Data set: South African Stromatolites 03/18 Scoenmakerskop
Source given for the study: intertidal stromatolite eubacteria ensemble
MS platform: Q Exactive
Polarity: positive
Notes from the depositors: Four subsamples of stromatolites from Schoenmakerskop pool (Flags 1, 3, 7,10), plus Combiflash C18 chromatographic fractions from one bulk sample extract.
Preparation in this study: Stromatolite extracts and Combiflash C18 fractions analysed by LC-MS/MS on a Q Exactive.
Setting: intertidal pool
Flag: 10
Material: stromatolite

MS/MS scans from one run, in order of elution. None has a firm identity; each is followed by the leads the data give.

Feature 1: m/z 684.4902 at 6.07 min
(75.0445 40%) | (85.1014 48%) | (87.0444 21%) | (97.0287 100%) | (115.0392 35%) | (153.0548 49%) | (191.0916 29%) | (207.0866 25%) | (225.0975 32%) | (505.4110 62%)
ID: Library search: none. No confident formula. By mass alone: 153.0548 C8H9O3+, 115.0392 C5H7O3+, 97.0287 C5H5O2+, 87.0444 C4H7O2+, 85.1014 C6H13+, 75.0445 C3H7O2+.

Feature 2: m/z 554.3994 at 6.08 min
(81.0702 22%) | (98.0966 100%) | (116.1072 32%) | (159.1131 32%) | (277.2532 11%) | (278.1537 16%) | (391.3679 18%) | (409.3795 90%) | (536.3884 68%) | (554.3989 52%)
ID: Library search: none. Ranked ion formulas (unconfirmed): C30H56N3O4S+, score 0.67. If right, neutral C30H55N3O4S, [M+H]+. Assuming C30H56N3O4S+: assigned ions: 536.3884 C30H54N3O3S+, 409.3795 C25H49N2O2+, 391.3679 C25H47N2O+, 277.2532 C19H33O+, 159.1131 C7H15N2O2+, 116.1072 C6H14NO+, 98.0966 C6H12N+, 81.0702 C6H9+. Precursor loses H2O to 536.3884.

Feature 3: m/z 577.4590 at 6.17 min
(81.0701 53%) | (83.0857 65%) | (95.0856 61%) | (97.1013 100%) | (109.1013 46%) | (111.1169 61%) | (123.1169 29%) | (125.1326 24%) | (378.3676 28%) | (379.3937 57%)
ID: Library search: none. Ranked ion formulas (unconfirmed): C34H61N2O5+, score 0.39. By mass alone: 125.1326 C9H17+, 123.1169 C9H15+, 111.1169 C8H15+, 109.1013 C8H13+, 97.1013 C7H13+, 95.0856 C7H11+, 83.0857 C6H11+, 81.0701 C6H9+.

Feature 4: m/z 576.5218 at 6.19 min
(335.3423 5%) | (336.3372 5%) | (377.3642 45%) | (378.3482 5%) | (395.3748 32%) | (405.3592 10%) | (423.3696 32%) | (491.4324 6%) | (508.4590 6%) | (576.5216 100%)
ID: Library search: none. No confident formula. Precursor loses C5H8 to 508.4590.

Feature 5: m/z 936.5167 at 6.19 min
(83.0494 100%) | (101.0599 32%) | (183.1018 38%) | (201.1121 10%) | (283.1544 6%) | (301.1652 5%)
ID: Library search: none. No confident formula. By mass alone: 101.0599 C5H9O2+, 83.0494 C5H7O+.

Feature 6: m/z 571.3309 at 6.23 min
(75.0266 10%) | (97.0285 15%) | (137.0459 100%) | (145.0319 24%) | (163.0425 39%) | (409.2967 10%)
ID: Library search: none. No confident formula. By mass alone: 137.0459 C5H5N4O+, 97.0285 C5H5O2+.

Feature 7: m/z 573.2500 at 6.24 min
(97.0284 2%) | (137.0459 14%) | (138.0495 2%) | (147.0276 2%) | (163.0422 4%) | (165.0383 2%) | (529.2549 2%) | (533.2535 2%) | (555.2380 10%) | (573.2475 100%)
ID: C33H34N4NaO4+; most likely C33H34N4O4 as [M+Na]+. No structure assigned. This ion alone may not settle the call.
Peak formulas, by exact mass: 97.0284 C5H5O2+ | 137.0459 C5H5N4O+ | 147.0276 C4H4N4NaO+ | 165.0383 C4H6N4NaO2+ | 555.2380 C33H32N4NaO3+ | 573.2475 C33H34N4NaO4+ precursor

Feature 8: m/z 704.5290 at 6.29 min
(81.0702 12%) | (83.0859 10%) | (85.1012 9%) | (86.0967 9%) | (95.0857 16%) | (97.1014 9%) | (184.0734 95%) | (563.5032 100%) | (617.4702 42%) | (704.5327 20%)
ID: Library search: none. Ranked ion formulas (unconfirmed): C45H70NO5+, score 0.08. By mass alone: 97.1014 C7H13+, 95.0857 C7H11+, 86.0967 C5H12N+, 85.1012 C6H13+, 83.0859 C6H11+, 81.0702 C6H9+.

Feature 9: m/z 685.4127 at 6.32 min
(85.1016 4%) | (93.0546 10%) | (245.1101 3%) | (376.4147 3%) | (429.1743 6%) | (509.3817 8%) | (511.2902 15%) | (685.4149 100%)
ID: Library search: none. No confident formula. Precursor loses C6H8O6 to 509.3817. By mass alone: 93.0546 C3H9O3+, 85.1016 C6H13+.

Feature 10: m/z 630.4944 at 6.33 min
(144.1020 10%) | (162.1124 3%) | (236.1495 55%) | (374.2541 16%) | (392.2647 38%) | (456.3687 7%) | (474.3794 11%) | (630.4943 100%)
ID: Best ion formula, uncertain: C35H68NO8+.
Peak formulas, by exact mass: 144.1020 C7H14NO2+ | 162.1124 C7H16NO3+ | 236.1495 C10H22NO5+ | 374.2541 C19H36NO6+ | 392.2647 C19H38NO7+ | 456.3687 C26H50NO5+ | 474.3794 C26H52NO6+ | 630.4943 C35H68NO8+ precursor

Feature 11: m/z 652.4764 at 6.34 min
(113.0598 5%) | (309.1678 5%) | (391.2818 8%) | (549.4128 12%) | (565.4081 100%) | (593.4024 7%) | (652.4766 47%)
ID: Best ion formula, uncertain: C35H67NNaO8+.
Peak formulas, by exact mass: 113.0598 C6H9O2+ | 309.1678 C15H26NaO5+ | 391.2818 C22H40NaO4+ | 549.4128 C31H58NaO6+ | 593.4024 C32H58NaO8+ | 652.4766 C35H67NNaO8+ precursor

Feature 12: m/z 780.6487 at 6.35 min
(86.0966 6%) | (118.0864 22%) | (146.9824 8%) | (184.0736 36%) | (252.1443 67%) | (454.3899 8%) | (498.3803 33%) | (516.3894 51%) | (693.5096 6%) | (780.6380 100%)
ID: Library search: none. No confident formula. By mass alone: 118.0864 C5H12NO2+, 86.0966 C5H12N+.

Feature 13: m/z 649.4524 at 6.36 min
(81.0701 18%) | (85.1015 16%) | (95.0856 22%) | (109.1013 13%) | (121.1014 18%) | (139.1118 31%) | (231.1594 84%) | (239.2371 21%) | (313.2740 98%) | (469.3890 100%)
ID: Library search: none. Ranked ion formulas (unconfirmed): C34H65O11+, score 0.63. If right, neutral C34H64O11, [M+H]+. Assuming C34H65O11+: main product ions: 469.3890 C28H53O5+, 313.2740 C19H37O3+, 239.2371 C16H31O+, 231.1594 C12H23O4+, 139.1118 C9H15O+, 121.1014 C9H13+, 109.1013 C8H13+, 95.0856 C7H11+, 85.1015 C6H13+, 81.0701 C6H9+. Precursor loses C6H12O6 to 469.3890.

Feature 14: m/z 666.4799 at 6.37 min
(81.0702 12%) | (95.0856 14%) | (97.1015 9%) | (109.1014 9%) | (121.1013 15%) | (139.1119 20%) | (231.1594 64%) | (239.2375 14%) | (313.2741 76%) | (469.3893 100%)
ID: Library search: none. Ranked ion formulas (unconfirmed): C34H68NO11+, score 0.61. If right, neutral C34H64O11, [M+NH4]+. Assuming C34H68NO11+: assigned ions: 469.3893 C28H53O5+, 313.2741 C19H37O3+, 239.2375 C16H31O+, 231.1594 C12H23O4+, 139.1119 C9H15O+, 121.1013 C9H13+, 109.1014 C8H13+, 97.1015 C7H13+, 95.0856 C7H11+, 81.0702 C6H9+.

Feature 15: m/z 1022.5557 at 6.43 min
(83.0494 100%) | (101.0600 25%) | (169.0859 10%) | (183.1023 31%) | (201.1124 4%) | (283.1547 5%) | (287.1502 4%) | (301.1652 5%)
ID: Best ion formula, uncertain: C49H84NO21+.
Peak formulas, by exact mass: 83.0494 C5H7O+ | 101.0600 C5H9O2+ | 169.0859 C9H13O3+ | 183.1023 C10H15O3+ | 201.1124 C10H17O4+ | 283.1547 C15H23O5+ | 287.1502 C14H23O6+ | 301.1652 C15H25O6+

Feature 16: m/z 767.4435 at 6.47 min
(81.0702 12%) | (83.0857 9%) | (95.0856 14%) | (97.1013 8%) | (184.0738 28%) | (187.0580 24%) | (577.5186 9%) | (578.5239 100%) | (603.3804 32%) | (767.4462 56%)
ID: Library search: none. No confident formula. By mass alone: 97.1013 C7H13+, 95.0856 C7H11+, 83.0857 C6H11+, 81.0702 C6H9+.

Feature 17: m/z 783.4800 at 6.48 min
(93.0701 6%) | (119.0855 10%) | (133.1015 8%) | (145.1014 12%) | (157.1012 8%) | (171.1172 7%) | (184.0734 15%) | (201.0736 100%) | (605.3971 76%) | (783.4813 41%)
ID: C47H68NaO8+; most likely C47H68O8 as [M+Na]+. No structure assigned.
Peak formulas, by exact mass: 93.0701 C7H9+ | 119.0855 C9H11+ | 133.1015 C10H13+ | 145.1014 C11H13+ | 157.1012 C12H13+ | 171.1172 C13H15+ | 184.0734 C9H12O4+• | 201.0736 C7H14NaO5+ | 605.3971 C40H54NaO3+ | 783.4813 C47H68NaO8+ precursor

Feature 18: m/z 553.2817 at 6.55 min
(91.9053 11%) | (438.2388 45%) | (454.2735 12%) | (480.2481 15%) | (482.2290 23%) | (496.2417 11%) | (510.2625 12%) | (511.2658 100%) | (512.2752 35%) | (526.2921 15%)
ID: Best ion formula, uncertain: C33H37N4O4+.

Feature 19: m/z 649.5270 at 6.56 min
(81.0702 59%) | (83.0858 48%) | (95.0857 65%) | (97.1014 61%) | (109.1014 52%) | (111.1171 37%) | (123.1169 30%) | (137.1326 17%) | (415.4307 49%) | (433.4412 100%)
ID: C36H73O9+; most likely C36H72O9 as [M+H]+. No structure assigned.
Peak formulas, by exact mass: 81.0702 C6H9+ | 83.0858 C6H11+ | 95.0857 C7H11+ | 97.1014 C7H13+ | 109.1014 C8H13+ | 111.1171 C8H15+ | 123.1169 C9H15+ | 137.1326 C10H17+
Structure candidates for C36H72O9 [M+H]+, most likely first: 1-(O-glucopyranosyl)-(1,3R,27S,29R)-triacontanetetrol, CC(O)CC(O)CCCCCCCCCCCCCCCCCCCCCCCC(O)CCOC1OC(CO)C(O)C(O)C1O, p=0.53 | something else, p=0.47

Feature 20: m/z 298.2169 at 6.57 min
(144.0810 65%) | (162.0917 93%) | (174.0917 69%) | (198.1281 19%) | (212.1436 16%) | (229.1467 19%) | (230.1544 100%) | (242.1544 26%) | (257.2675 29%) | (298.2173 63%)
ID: C20H28NO+; most likely C20H27NO as [M+H]+. No structure assigned.
Peak formulas, by exact mass: 144.0810 C10H10N+ | 162.0917 C10H12NO+ | 174.0917 C11H12NO+ | 198.1281 C14H16N+ | 212.1436 C15H18N+ | 229.1467 C15H19NO+• | 230.1544 C15H20NO+ | 242.1544 C16H20NO+ | 298.2173 C20H28NO+ precursor

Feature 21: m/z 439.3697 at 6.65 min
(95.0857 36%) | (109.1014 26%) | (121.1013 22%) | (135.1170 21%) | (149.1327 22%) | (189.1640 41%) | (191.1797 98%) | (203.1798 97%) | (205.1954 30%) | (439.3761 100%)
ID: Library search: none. Ranked ion formulas (unconfirmed): C29H47N2O+, score 0.30. By mass alone: 149.1327 C11H17+, 135.1170 C10H15+, 121.1013 C9H13+, 109.1014 C8H13+, 95.0857 C7H11+.

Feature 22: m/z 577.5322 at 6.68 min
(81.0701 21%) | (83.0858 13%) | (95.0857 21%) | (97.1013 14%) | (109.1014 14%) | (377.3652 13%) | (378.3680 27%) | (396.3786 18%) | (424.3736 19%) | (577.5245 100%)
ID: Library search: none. No confident formula. By mass alone: 109.1014 C8H13+, 97.1013 C7H13+, 95.0857 C7H11+, 83.0858 C6H11+, 81.0701 C6H9+.

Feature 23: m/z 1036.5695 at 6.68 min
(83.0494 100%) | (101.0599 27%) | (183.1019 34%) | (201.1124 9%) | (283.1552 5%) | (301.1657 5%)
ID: Best ion formula, uncertain: C50H86NO21+.
Peak formulas, by exact mass: 83.0494 C5H7O+ | 101.0599 C5H9O2+ | 183.1019 C10H15O3+ | 201.1124 C10H17O4+ | 283.1552 C15H23O5+ | 301.1657 C15H25O6+

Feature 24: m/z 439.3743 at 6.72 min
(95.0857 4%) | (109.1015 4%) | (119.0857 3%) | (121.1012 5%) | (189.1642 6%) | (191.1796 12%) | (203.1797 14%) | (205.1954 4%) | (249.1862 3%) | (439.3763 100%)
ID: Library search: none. No confident formula. By mass alone: 121.1012 C9H13+, 119.0857 C9H11+, 109.1015 C8H13+, 95.0857 C7H11+.

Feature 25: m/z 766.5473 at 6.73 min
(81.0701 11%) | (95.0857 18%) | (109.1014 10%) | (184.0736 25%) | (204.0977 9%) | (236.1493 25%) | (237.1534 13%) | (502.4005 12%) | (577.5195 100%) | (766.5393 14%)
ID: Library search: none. No confident formula. By mass alone: 109.1014 C8H13+, 95.0857 C7H11+, 81.0701 C6H9+.

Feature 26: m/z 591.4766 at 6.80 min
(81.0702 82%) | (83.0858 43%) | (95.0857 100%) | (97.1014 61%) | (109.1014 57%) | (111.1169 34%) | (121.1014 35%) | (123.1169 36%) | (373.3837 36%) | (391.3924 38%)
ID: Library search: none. Ranked ion formulas (unconfirmed): C40H63O3+, score 0.42. By mass alone: 123.1169 C9H15+, 121.1014 C9H13+, 111.1169 C8H15+, 109.1014 C8H13+, 97.1014 C7H13+, 95.0857 C7H11+, 83.0858 C6H11+, 81.0702 C6H9+.

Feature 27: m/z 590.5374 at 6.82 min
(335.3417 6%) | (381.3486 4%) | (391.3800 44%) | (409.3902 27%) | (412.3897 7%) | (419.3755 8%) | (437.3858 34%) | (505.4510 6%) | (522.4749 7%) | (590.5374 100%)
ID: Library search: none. No confident formula. Precursor loses C5H8 to 522.4749.

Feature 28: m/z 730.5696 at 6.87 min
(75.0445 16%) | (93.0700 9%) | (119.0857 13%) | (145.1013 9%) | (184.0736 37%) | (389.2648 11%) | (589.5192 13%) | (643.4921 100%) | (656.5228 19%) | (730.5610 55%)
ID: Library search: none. No confident formula. By mass alone: 145.1013 C11H13+, 119.0857 C9H11+, 93.0700 C7H9+, 75.0445 C3H7O2+.

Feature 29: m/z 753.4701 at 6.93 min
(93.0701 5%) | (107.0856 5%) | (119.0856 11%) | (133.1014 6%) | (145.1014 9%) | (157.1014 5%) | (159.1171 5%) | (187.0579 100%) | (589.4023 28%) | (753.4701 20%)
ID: C46H66NaO7+; most likely C46H66O7 as [M+Na]+. No structure assigned.
Peak formulas, by exact mass: 93.0701 C7H9+ | 107.0856 C8H11+ | 119.0856 C9H11+ | 133.1014 C10H13+ | 145.1014 C11H13+ | 157.1014 C12H13+ | 159.1171 C12H15+ | 187.0579 C6H12NaO5+ | 589.4023 C40H54NaO2+ | 753.4701 C46H66NaO7+ precursor
Structure candidates for C46H66O7 [M+Na]+, most likely first: Myxoxanthophyll, CC(C=CC=C(C)C=CC=C(C)C=CC(OC1OC(C)C(O)C(O)C1O)C(C)(C)O)=CC=CC=C(C)C=CC=C(C)C=CC1=C(C)CC(O)CC1(C)C, p=0.14 | something else, p=0.86

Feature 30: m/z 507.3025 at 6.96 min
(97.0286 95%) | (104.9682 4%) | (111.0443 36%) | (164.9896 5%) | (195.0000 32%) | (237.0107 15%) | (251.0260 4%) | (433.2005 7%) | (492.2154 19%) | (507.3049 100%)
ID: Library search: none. No confident formula. By mass alone: 111.0443 C6H7O2+, 97.0286 C5H5O2+.

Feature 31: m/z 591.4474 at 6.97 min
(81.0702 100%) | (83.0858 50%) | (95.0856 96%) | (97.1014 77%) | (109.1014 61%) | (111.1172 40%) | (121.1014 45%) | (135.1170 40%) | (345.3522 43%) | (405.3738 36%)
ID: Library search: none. No confident formula. By mass alone: 135.1170 C10H15+, 121.1014 C9H13+, 111.1172 C8H15+, 109.1014 C8H13+, 97.1014 C7H13+, 95.0856 C7H11+, 83.0858 C6H11+, 81.0702 C6H9+.

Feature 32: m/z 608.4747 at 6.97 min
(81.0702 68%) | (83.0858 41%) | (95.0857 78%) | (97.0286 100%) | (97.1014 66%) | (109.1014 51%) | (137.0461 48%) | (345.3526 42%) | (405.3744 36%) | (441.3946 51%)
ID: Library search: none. Ranked ion formulas (unconfirmed): C33H62N5O5+, score 0.15. By mass alone: 137.0461 C5H5N4O+, 109.1014 C8H13+, 97.1014 C7H13+, 97.0286 C5H5O2+, 95.0857 C7H11+, 83.0858 C6H11+, 81.0702 C6H9+.

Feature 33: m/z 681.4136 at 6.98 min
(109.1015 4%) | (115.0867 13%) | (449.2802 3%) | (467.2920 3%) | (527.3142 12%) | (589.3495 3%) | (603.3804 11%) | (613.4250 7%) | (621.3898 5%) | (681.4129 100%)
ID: Best ion formula, uncertain: C42H58NaO6+. A better scan would help confirm this.
Peak formulas, by exact mass: 109.1015 C8H13+ | 449.2802 C31H38NaO+ | 467.2920 C31H40NaO2+ | 589.3495 C35H50NaO6+ | 603.3804 C40H52NaO3+ | 621.3898 C40H54NaO4+ | 681.4129 C42H58NaO6+ precursor

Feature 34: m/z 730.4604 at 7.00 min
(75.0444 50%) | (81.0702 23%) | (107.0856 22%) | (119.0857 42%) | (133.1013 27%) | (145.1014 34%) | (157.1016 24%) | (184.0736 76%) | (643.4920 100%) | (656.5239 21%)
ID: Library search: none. Ranked ion formulas (unconfirmed): C36H70NNaO10P+, score 0.09. By mass alone: 157.1016 C12H13+, 145.1014 C11H13+, 133.1013 C10H13+, 119.0857 C9H11+, 107.0856 C8H11+, 81.0702 C6H9+, 75.0444 C3H7O2+.
